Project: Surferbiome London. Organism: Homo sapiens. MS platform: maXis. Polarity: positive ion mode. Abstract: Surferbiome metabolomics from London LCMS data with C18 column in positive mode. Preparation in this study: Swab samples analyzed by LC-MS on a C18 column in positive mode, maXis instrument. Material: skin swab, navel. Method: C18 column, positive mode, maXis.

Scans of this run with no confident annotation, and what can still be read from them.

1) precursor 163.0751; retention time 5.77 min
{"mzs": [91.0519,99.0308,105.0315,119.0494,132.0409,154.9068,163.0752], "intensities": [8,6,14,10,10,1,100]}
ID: Tentative composition C10H11O2+.

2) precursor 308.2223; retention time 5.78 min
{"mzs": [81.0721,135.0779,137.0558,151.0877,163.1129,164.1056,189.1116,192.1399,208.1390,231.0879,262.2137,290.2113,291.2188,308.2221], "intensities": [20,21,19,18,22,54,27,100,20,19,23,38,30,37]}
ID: The ion is C18H30NO3+. Some main peaks are unassigned, so the spectrum may be mixed.

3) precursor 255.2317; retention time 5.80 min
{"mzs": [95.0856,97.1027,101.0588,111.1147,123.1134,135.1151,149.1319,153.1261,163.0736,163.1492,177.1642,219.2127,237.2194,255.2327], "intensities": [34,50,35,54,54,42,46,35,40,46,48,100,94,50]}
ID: The ion is C16H31O2+. Some main peaks are unassigned, so the spectrum may be mixed.

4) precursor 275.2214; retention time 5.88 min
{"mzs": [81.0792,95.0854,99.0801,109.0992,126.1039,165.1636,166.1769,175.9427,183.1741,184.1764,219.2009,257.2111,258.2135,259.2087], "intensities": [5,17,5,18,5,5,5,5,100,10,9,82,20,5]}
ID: A weak lead: MG 12:0, C15H30O4, [M+H]+. This scan alone may not settle the call.
Peaks:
  95.0854 C7H11+
  99.0801 C6H11O+
  165.1636 C12H21+
  183.1741 C12H23O+ (loss of C3H8O3)
  257.2111 C15H29O3+ (loss of H2O)

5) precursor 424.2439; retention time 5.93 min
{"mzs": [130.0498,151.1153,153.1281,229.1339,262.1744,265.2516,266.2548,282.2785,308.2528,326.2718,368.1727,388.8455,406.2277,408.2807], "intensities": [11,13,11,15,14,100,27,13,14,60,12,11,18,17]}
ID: Tentative composition C19H39NO7P+. This scan alone may not settle the call.

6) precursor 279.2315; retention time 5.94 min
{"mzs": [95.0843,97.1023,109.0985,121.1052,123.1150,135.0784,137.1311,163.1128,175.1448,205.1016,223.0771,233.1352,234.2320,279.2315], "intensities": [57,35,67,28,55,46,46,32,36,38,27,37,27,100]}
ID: The ion is C18H31O2+. Some main peaks are unassigned, so the spectrum may be mixed.

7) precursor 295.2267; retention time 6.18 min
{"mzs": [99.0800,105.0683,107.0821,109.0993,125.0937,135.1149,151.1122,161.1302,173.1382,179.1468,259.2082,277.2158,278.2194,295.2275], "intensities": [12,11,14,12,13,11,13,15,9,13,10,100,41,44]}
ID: The ion is C18H31O3+. This scan alone may not settle the call.

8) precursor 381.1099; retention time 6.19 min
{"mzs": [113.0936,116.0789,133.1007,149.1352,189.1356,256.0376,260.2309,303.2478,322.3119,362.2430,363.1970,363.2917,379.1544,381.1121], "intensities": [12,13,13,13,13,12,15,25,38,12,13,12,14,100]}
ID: By mass alone: 133.1007 C10H13+.

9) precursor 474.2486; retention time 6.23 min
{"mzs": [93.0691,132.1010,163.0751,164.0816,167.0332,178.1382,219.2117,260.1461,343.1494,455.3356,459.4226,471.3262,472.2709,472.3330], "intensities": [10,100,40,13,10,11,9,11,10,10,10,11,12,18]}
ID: Tentative composition C26H36NO7+.
Peaks:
  93.0691 C7H9+
  132.1010 C6H14NO2+
  163.0751 C10H11O2+
  164.0816 C10H12O2+•
  167.0332 C8H7O4+

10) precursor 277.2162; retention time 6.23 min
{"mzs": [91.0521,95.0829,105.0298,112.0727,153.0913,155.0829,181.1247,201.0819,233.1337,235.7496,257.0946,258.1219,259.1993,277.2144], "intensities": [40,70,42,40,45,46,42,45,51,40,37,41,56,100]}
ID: Tentative composition C18H29O2+. Some main peaks are unassigned, so the spectrum may be mixed.

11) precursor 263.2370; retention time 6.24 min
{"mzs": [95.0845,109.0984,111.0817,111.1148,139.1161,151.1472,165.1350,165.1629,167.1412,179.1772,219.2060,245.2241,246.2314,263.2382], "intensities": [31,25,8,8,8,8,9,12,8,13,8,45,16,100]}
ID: Neutral losses: H2O to 245.2241. By mass alone: 165.1629 C12H21+, 151.1472 C11H19+, 95.0845 C7H11+.

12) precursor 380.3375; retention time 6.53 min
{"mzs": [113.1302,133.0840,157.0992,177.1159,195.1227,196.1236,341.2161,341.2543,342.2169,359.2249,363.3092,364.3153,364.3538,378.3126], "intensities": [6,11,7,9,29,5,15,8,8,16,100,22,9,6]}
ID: [M+NH4]+ of C20H42O5; probably 3,6,9,12-Tetraoxatetracosan-1-ol, CCCCCCCCCCCCOCCOCCOCCOCCO or a near isomer. Class: Organooxygen compounds.
Possible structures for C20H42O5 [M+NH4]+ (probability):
  3,6,9,12-Tetraoxatetracosan-1-ol, CCCCCCCCCCCCOCCOCCOCCOCCO 75%
  none of these 25%
Peaks:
  195.1227 C8H19O5+
  363.3092 C20H43O5+ (loss of NH3)

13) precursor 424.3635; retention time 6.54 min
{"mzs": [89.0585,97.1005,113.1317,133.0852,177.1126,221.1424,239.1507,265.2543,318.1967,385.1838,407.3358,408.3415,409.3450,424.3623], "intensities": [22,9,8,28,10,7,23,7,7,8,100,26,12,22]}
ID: [M+NH4]+ of C22H46O6; a weak lead is Laureth-5, CCCCCCCCCCCCOCCOCCOCCOCCOCCO or something close to it. This scan alone may not settle the call.
Possible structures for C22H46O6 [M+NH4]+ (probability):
  Laureth-5, CCCCCCCCCCCCOCCOCCOCCOCCOCCO 53%
  CCCCCCCCOCCOCCOCCOCCOCCOCCCC 3%
  none of these 44%
Peaks:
  97.1005 C7H13+
  113.1317 C8H17+
  407.3358 C22H47O6+ (loss of NH3)
  424.3623 precursor

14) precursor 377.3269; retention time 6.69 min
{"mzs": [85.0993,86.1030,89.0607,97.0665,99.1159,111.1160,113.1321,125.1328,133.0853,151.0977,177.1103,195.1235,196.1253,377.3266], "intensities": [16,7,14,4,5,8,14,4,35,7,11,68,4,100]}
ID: Tentative composition C21H45O5+. This scan alone may not settle the call.

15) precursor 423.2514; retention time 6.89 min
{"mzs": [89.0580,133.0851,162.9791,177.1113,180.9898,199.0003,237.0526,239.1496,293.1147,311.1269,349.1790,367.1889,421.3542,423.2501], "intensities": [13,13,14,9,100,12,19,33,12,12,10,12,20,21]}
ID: [M+H]+ of C20H39O7P, probably dibutyl 2-dibutoxyphosphorylbutanedioate, CCCCOC(=O)CC(C(=O)OCCCC)P(=O)(OCCCC)OCCCC.
Possible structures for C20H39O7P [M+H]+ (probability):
  dibutyl 2-dibutoxyphosphorylbutanedioate, CCCCOC(=O)CC(C(=O)OCCCC)P(=O)(OCCCC)OCCCC 74%
  none of these 26%
Peaks:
  133.0851 C6H13O3+
  162.9791 C4H4O5P+
  177.1113 C8H17O4+
  180.9898 C4H6O6P+
  199.0003 C4H8O7P+
  237.0526 C8H14O6P+
  293.1147 C12H22O6P+
  423.2501 precursor

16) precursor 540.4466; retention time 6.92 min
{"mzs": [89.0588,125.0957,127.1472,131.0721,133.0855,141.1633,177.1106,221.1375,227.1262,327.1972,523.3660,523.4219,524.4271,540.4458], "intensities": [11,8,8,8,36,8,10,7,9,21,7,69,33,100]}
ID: Tentative composition C28H62NO8+. This scan alone may not settle the call.

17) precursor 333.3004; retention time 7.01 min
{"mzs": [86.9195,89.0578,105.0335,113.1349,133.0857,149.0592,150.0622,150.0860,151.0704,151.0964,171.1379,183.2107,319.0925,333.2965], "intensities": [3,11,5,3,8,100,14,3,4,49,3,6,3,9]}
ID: Likely formula C19H40O4 ([M+H]+, ion C19H41O4+).

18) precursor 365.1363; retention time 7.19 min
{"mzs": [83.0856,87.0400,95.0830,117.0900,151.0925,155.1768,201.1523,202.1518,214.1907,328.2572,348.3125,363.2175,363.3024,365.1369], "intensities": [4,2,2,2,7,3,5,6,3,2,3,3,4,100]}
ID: The ion is C20H22NaO5+. Another ion of the same compound would help confirm this.

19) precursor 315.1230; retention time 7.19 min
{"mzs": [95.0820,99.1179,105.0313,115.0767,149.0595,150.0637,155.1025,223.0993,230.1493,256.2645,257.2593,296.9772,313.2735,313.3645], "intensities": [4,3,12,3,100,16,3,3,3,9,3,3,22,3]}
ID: [M+H]+ of C18H18O5; a weak lead is Diethylene glycol dibenzoate, O=C(OCCOCCOC(=O)c1ccccc1)c1ccccc1 or something close to it.
Possible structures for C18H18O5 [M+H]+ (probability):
  Diethylene glycol dibenzoate, O=C(OCCOCCOC(=O)c1ccccc1)c1ccccc1 43%
  none of these 57%
Peaks:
  149.0595 C9H9O2+

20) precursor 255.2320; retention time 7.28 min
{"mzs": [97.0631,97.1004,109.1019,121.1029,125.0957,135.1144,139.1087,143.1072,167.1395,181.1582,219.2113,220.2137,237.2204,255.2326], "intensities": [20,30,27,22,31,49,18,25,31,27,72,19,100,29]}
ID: The ion is C16H31O2+. This scan alone may not settle the call.

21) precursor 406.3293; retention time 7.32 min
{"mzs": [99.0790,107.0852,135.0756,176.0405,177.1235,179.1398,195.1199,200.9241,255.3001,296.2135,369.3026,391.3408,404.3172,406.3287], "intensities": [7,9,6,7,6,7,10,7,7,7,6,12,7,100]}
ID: Tentative composition C23H45NNaO3+. Another ion of the same compound would help confirm this.

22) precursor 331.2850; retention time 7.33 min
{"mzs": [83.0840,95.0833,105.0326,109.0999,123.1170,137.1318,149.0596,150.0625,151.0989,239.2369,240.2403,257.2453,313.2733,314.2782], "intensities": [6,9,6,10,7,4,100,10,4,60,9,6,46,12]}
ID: The ion is C19H39O4+.

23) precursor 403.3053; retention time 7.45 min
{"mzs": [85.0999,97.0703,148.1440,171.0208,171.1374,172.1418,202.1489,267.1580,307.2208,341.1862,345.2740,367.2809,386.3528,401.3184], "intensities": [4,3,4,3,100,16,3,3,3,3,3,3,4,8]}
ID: [M+H]+ of C22H42O6; a weak lead is Triethylene glycol bis(2-ethylhexanoate), CCCCC(CC)C(=O)OCCOCCOCCOC(=O)C(CC)CCCC or something close to it.
Possible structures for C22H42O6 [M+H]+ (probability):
  Triethylene glycol bis(2-ethylhexanoate), CCCCC(CC)C(=O)OCCOCCOCCOC(=O)C(CC)CCCC 13%
  none of these 87%
Peaks:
  85.0999 C6H13+
  171.1374 C10H19O2+

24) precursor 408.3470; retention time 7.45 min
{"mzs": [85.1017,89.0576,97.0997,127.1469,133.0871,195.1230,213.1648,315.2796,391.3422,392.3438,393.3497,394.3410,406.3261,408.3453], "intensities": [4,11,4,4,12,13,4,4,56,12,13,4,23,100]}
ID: Tentative composition C25H46NO3+.

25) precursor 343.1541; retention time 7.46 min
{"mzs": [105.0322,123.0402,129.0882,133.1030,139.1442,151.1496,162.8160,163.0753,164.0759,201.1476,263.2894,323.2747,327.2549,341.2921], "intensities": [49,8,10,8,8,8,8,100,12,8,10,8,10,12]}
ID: [M+H]+ of C20H22O5; probably Di(propylene glycol) dibenzoate, CC(COCC(C)OC(=O)c1ccccc1)OC(=O)c1ccccc1 or a near isomer. Class: Benzene and substituted derivatives.
Possible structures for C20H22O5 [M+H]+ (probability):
  Di(propylene glycol) dibenzoate, CC(COCC(C)OC(=O)c1ccccc1)OC(=O)c1ccccc1 43%
  3-(3-benzoyloxypropoxy)propyl benzoate, O=C(OCCCOCCCOC(=O)c1ccccc1)c1ccccc1 8%
  2-(2-benzoyloxypropoxy)propyl benzoate, CC(COC(=O)c1ccccc1)OCC(C)OC(=O)c1ccccc1 7%
  none of these 42%
Peaks:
  105.0322 C7H5O+
  163.0753 C10H11O2+

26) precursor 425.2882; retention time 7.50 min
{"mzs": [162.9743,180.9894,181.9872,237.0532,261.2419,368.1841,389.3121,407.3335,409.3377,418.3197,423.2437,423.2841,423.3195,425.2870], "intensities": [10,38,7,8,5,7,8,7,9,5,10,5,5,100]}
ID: Tentative composition C22H42NaO6+. Another ion of the same compound would help confirm this.

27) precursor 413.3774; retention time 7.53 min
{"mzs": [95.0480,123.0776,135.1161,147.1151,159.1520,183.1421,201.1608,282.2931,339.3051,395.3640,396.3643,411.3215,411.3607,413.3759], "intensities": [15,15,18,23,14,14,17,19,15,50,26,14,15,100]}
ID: The ion is C29H49O+.

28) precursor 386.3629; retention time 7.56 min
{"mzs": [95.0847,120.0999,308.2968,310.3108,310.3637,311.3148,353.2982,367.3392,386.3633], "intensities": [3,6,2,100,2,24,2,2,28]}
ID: Tentative composition C23H48NO3+. This scan alone may not settle the call.
Peaks:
  310.3108 C20H40NO+ (loss of C3H8O2)
  386.3633 precursor

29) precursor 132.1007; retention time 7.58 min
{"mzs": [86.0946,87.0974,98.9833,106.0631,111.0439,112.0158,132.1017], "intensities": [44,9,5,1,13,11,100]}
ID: The ion is C6H14NO2+.
